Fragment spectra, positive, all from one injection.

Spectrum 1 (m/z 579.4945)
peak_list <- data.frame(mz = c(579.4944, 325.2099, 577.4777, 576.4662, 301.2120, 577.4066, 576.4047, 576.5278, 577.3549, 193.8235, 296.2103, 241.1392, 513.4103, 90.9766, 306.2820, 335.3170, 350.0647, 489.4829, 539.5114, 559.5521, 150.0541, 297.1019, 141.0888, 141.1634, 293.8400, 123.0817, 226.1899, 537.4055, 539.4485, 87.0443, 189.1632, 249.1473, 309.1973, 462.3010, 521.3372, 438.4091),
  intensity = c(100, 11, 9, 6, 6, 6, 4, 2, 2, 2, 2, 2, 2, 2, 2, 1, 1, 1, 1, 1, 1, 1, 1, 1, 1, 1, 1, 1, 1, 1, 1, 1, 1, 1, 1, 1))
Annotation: By mass alone: 141.1634 C10H21+, 87.0443 C4H7O2+. No confident formula. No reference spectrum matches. RT = 10.5 min

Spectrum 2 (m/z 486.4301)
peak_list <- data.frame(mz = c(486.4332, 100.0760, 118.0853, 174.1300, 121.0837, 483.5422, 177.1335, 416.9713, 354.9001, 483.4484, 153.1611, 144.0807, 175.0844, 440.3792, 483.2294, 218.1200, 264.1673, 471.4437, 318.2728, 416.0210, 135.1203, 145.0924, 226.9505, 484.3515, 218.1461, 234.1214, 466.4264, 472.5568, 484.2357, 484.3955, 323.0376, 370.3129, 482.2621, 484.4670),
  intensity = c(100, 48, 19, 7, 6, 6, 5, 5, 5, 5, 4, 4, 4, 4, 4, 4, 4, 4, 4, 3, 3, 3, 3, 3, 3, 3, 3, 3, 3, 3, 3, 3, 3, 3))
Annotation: Fragment formulas: 144.0807 C10H10N+, 100.0760 C5H10NO+. Ion formula probably C32H56NO2+. Confidence 0.57. RT = 10.8 min

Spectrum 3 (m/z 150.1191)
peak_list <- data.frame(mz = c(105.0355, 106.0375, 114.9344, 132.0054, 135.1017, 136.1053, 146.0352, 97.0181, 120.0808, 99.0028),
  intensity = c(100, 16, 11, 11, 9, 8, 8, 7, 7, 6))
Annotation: No confident formula. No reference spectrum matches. RT = 11.9 min

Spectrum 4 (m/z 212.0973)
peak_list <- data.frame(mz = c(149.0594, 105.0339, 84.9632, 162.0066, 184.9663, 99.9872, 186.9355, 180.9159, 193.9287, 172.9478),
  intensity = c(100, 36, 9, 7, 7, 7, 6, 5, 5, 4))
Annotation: Ion formula probably C9H16NaO4+. What was isolated is the M+1 isotope of that ion. RT = 12.3 min

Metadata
Source: Homo sapiens
Mass spectrometer: maXis
Study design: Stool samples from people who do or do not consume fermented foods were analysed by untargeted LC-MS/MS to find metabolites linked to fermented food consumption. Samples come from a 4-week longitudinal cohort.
Material: feces
Dataset: Danone fermentation study
